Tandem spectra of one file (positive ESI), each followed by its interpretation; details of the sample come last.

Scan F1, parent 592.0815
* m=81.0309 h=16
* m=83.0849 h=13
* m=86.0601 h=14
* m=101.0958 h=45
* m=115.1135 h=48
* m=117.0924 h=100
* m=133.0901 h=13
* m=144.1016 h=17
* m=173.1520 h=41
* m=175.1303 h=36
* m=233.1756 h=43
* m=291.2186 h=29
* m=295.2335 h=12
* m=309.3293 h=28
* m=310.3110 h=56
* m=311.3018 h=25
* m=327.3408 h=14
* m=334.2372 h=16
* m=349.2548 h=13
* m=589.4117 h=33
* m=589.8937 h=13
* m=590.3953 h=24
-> Fragments with one fitting formula: 144.1016 C7H14NO2+, 101.0958 C6H13O+, 86.0601 C4H8NO+. Observed at 8.9 min.

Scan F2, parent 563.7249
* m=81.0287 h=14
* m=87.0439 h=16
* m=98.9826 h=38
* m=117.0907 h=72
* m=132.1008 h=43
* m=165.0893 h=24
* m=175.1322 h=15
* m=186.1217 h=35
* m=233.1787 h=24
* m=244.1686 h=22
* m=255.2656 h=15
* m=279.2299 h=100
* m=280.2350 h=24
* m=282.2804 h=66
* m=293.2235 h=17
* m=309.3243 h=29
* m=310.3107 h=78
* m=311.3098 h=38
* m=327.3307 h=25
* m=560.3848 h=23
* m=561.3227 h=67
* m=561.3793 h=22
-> Fragments with one fitting formula: 117.0907 C6H13O2+, 87.0439 C4H7O2+. Observed at 9.1 min.

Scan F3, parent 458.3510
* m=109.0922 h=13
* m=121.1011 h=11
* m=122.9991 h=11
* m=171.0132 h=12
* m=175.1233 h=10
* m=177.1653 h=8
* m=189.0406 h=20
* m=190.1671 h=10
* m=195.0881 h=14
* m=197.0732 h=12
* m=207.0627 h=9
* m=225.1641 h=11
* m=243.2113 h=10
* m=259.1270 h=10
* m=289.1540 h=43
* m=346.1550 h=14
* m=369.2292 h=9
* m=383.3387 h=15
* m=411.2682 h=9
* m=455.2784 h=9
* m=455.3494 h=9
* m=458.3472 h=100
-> Fragments with one fitting formula: 121.1011 C9H13+. Observed at 9.4 min.

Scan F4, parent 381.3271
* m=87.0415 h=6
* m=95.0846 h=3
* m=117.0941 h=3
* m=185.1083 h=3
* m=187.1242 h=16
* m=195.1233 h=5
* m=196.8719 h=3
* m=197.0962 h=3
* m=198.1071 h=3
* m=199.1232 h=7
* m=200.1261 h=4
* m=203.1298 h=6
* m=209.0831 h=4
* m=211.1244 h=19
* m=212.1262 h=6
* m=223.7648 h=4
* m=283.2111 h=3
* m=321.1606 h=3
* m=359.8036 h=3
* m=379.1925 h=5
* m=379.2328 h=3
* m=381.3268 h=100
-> Not annotated. Observed at 9.8 min.

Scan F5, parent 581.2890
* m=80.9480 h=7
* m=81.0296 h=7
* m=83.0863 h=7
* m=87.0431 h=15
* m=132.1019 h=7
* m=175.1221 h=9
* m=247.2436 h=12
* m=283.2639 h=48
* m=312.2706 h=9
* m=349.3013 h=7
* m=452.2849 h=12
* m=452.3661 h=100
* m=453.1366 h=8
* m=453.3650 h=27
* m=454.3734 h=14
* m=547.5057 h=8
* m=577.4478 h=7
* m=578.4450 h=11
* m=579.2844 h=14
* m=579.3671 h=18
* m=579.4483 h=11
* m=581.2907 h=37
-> Fragments with one fitting formula: 132.1019 C6H14NO2+. Observed at 9.8 min.

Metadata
Sample origin: Homo sapiens
Instrument: maXis
Study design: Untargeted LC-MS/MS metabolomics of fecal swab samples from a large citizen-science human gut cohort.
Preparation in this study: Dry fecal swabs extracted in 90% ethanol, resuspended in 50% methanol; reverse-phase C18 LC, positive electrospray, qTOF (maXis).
Material: feces
Extract: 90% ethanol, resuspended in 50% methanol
Data set: AmericanGut3K dataset
